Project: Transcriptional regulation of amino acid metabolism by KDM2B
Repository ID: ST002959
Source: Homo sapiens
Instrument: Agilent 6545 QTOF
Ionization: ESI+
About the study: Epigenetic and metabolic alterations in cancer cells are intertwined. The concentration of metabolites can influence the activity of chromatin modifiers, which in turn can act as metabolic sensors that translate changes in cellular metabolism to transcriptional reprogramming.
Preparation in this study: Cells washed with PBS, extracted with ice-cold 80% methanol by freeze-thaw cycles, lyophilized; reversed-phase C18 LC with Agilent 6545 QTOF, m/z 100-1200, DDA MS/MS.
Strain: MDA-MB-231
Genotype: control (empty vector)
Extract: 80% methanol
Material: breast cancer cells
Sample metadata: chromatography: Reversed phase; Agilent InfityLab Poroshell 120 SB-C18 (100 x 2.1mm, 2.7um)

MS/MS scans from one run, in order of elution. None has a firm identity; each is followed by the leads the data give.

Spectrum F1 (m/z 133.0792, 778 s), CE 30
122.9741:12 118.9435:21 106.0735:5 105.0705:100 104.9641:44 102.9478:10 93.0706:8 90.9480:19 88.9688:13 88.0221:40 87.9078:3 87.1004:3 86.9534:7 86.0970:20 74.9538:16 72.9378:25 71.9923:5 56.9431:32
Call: Best ion formula, uncertain: C5H13N2S+. Much of the strong signal is not assigned to this ion.

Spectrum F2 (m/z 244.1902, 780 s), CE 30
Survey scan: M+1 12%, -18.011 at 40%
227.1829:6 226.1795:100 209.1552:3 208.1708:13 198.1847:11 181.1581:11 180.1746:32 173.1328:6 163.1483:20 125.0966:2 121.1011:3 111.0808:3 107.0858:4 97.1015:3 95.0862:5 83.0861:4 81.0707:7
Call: Likely formula C13H25NO3 ([M+H]+, ion C13H26NO3+).

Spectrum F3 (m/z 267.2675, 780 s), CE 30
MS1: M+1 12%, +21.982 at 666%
169.0868:14 139.0753:6 137.0963:9 136.0621:100 133.1024:8 123.0815:18 121.1009:9[C9H13+ loss of C9H22O] 111.0809:11[C7H11O+ loss of C11H24] 109.1012:30[C8H13+ loss of C10H22O] 107.0868:7[C8H11+ loss of C10H24O] 97.1016:16[C7H13+ loss of C11H22O] 95.0862:47[C7H11+ loss of C11H24O] 92.9362:6 85.1017:8[C6H13+ loss of C12H22O] 83.0861:25[C6H11+ loss of C12H24O] 81.0706:38[C6H9+ loss of C12H26O] 71.0498:11[C4H7O+ loss of C14H28] 69.0706:17[C5H9+ loss of C13H26O] 67.0551:19[C5H7+] 57.0708:17[C4H9+] 53.0394:6[C4H5+]
Call: Composition C18H35O+; not identified further. Likely class: Fatty Acyls.

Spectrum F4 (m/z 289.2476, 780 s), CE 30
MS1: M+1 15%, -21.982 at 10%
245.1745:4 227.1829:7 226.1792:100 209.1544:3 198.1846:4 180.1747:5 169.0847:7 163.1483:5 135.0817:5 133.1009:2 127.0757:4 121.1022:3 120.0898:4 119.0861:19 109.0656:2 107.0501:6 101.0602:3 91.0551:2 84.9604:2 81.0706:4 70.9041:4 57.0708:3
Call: Formula: undetermined. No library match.

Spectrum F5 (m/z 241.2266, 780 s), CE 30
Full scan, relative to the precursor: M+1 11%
241.2284:66[precursor] 226.1795:3 224.2020:2 198.2218:7[C13H28N+ loss of HNCO] 181.1789:3 180.1741:8 163.1483:4 135.1174:2 125.1325:5[C9H17+ loss of C5H12N2O] 123.0802:2 121.1022:3 111.1178:9[C8H15+ loss of C6H14N2O] 109.1013:3 105.0337:3 97.1017:9[C7H13+ loss of C7H16N2O] 95.0862:4[C7H11+ loss of C7H18N2O] 93.0706:2 85.1017:4 83.0861:14[C6H11+ loss of C8H18N2O] 81.0707:5[C6H9+ loss of C8H20N2O] 73.0402:100[C2H5N2O+ loss of C12H24] 71.0862:3 69.0707:12[C5H9+ loss of C9H20N2O] 61.0406:18 57.0709:7[C4H9+ loss of C10H20N2O]
Call: Likely formula C14H28N2O ([M+H]+, ion C14H29N2O+).
Ranked candidates for C14H28N2O [M+H]+: 0.08 4-undecylimidazolidin-2-one, CCCCCCCCCCCC1CNC(=O)N1 | 0.07 5,5-dipentyl-1,3-diazinan-2-one, CCCCCC1(CCCCC)CNC(=O)NC1 | 0.04 4,5,6-tri(propan-2-yl)-1,3-diazepan-2-one, CC(C)C1CNC(=O)NC(C(C)C)C1C(C)C | 0.03 CCCCCC1(CCCCC)CCNC(=O)N1 (in silico) | 0.78 something else

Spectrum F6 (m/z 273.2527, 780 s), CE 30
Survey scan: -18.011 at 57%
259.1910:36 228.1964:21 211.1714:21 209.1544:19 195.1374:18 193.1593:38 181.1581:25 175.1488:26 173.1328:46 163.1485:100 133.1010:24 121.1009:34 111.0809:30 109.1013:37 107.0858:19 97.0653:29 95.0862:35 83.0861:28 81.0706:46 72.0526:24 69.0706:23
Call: Mass differences fit C2H7N to 228.1964. Fragments with one fitting formula: 83.0861 C6H11+, 69.0706 C5H9+. Formula: undetermined. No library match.

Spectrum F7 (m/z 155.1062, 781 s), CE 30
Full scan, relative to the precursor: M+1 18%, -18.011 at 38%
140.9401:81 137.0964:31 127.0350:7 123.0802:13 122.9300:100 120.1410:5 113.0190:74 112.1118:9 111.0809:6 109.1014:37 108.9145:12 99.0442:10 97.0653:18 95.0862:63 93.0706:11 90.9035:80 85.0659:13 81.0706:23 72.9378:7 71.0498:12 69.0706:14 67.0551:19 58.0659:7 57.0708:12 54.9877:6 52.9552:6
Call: Likely formula C9H14O2 ([M+H]+, ion C9H15O2+). Much of the strong signal is not assigned to this ion.

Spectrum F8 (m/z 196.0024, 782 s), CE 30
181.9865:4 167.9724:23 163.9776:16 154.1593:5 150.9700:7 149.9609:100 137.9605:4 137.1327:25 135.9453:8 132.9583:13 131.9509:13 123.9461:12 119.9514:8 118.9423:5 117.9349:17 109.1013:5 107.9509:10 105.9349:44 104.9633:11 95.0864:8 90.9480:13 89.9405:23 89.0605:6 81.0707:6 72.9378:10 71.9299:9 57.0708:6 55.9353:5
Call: Reads as inorganic or metal-containing ion.

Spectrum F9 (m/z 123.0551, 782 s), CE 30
123.0556:100[precursor] 109.0311:1 96.0449:2[C5H6NO+ loss of HCN] 90.9044:3 81.0706:4 80.0503:9[C5H6N+ loss of HNCO] 79.0549:1 67.0551:2[C5H7+ loss of CN2O]
Call: [M+H]+ of C6H6N2O, probably Nicotinamide, NC(=O)c1cccnc1. Likely class: Pyridines and derivatives.
Ranked candidates for C6H6N2O [M+H]+: 0.88 Nicotinamide, NC(=O)c1cccnc1 | 0.06 Isonicotinamide, NC(=O)c1ccncc1 | 0.06 something else

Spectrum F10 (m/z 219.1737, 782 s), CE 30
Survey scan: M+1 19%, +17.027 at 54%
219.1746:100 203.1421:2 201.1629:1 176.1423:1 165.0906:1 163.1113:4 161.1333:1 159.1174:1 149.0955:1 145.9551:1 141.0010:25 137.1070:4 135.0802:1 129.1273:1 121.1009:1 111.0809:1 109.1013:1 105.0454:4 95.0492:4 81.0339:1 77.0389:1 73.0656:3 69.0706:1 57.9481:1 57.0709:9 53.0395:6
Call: Best ion formula, uncertain: C15H23O+.

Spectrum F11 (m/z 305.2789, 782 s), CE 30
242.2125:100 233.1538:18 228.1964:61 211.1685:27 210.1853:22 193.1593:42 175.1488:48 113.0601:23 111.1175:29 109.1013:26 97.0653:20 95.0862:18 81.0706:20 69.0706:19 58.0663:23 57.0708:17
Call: Fragments with one fitting formula: 97.0653 C6H9O+, 95.0862 C7H11+, 81.0706 C6H9+, 69.0706 C5H9+. Formula candidates: C16H37N2O3+ (63% of fragment height). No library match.

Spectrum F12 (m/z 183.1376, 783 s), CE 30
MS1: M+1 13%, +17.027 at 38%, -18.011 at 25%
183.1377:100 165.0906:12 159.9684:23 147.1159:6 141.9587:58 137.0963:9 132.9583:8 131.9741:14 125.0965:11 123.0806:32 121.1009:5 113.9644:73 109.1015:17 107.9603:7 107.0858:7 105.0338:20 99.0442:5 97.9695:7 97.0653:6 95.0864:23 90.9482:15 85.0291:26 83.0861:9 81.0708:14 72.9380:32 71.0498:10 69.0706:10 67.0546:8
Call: Likely formula C11H18O2 ([M+H]+, ion C11H19O2+). Much of the strong signal is not assigned to this ion.

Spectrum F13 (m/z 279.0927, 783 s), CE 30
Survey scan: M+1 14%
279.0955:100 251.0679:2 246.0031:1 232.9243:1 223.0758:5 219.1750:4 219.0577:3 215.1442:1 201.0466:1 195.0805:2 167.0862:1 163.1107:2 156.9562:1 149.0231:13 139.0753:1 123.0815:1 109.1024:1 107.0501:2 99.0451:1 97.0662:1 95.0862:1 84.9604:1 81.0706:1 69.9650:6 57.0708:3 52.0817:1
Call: Best ion formula, uncertain: C18H16OP+.

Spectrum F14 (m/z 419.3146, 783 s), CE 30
159.1212:4 158.1170:58 149.0229:14[C8H5O3+] 142.1235:3 127.0756:4 116.1075:15 115.0762:4[C6H11O2+] 113.0600:5[C6H9O2+] 99.0807:2 98.0973:10 89.0603:3 87.0448:3 85.1016:8[C6H13+] 84.0533:5 83.0501:100[C5H7O+] 81.0704:3 72.0815:7 71.0862:16[C5H11+] 59.0501:4 57.0708:8[C4H9+] 55.0551:3
Call: Likely formula C26H42O4 ([M+H]+, ion C26H43O4+).
Ranked candidates for C26H42O4 [M+H]+: 0.08 Diisononyl phthalate, CC(C)CCCCCCOC(=O)c1ccccc1C(=O)OCCCCCCC(C)C | 0.04 Octyl decyl phthalate, CCCCCCCCCCOC(=O)c1ccccc1C(=O)OCCCCCCCC | 0.04 Maxacalcitol, C=C1C(=CC=C2CCCC3(C)C2CCC3C(C)OCCC(C)(C)O)CC(O)CC1O | 0.84 something else

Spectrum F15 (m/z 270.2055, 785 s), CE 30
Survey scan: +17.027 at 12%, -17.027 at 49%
253.0873:13 235.1349:19 226.1505:7 225.1472:100 210.1853:18[C13H24NO+ loss of C2H4O2] 193.1593:7[C13H21O+ loss of C2H7NO2] 149.1318:8 135.1174:10[C10H15+ loss of C5H13NO3] 133.1009:9[C10H13+ loss of C5H15NO3] 123.1165:11[C9H15+ loss of C6H13NO3] 121.1022:14[C9H13+ loss of C6H15NO3] 119.0864:5[C9H11+ loss of C6H17NO3] 113.0601:7[C6H9O2+ loss of C9H19NO] 111.1175:6[C8H15+ loss of C7H13NO3] 109.1013:16[C8H13+ loss of C7H15NO3] 97.1016:12[C7H13+ loss of C8H15NO3] 95.0862:9[C7H11+ loss of C8H17NO3] 93.0706:6[C7H9+ loss of C8H19NO3] 85.1017:6[C6H13+ loss of C9H15NO3] 83.0861:19[C6H11+ loss of C9H17NO3] 81.0706:18[C6H9+ loss of C9H19NO3] 74.0970:5[C4H12N+ loss of C11H16O3] 71.0862:7[C5H11+ loss of C10H17NO3] 69.0706:16[C5H9+] 67.0551:5[C5H7+] 57.0708:16[C4H9+] 55.0551:8[C4H7+]
Call: Composition C15H28NO3+; not identified further. This ion alone may not settle the call.

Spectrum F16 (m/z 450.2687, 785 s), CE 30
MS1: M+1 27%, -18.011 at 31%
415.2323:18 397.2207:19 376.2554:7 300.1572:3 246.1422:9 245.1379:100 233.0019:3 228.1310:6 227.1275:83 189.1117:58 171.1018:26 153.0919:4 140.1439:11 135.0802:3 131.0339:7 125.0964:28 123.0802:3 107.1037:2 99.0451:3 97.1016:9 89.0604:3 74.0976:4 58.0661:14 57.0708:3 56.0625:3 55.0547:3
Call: Composition C21H40NO9+; not identified further.

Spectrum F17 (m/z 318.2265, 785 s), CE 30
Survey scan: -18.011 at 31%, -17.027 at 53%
292.9600:22 290.3289:22 265.1779:52 247.1673:37 237.1863:95[C15H25O2+ loss of CH7NO3] 219.1746:31[C15H23O+ loss of CH9NO4] 209.1889:39 201.1629:27 183.1760:100 140.1423:28 139.0753:49[C8H11O2+ loss of C8H21NO3] 135.1174:22[C10H15+ loss of C6H17NO5] 123.0802:23[C8H11O+ loss of C8H21NO4] 121.1009:32[C9H13+ loss of C7H19NO5] 113.0601:28[C6H9O2+] 109.1013:36[C8H13+] 99.0442:30[C5H7O2+] 97.0653:47[C6H9O+] 95.0862:40[C7H11+] 74.0970:81 58.0659:44
Call: Best ion formula, uncertain: C16H32NO5+.

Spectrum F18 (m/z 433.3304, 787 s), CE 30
415.2328:5 382.0460:4 303.9109:3 245.1387:35 228.1310:6 227.1275:39 189.1118:31 171.1024:16[C9H15O3+] 153.0919:5[C9H13O2+] 149.0231:78[C8H5O3+] 133.0864:6 125.0969:25[C8H13O+] 123.0802:5[C8H11O+] 113.0612:3 107.0858:5[C8H11+] 99.0442:5[C5H7O2+] 97.1016:7[C7H13+] 95.0862:3 89.0604:10 85.1017:74[C6H13+] 83.0861:5[C6H11+] 71.0863:100[C5H11+] 70.0533:12 57.0709:53[C4H9+]
Call: Tentatively CCCCCCCCCCOC(=O)c1ccccc1C(=O)OCCC(C)CC(C)(C)C or a related isomer (C27H44O4, [M+H]+). Likely class: Benzene and substituted derivatives.

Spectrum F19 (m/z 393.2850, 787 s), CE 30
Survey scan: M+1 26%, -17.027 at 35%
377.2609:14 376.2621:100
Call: Best ion formula, uncertain: C21H37N4O3+.
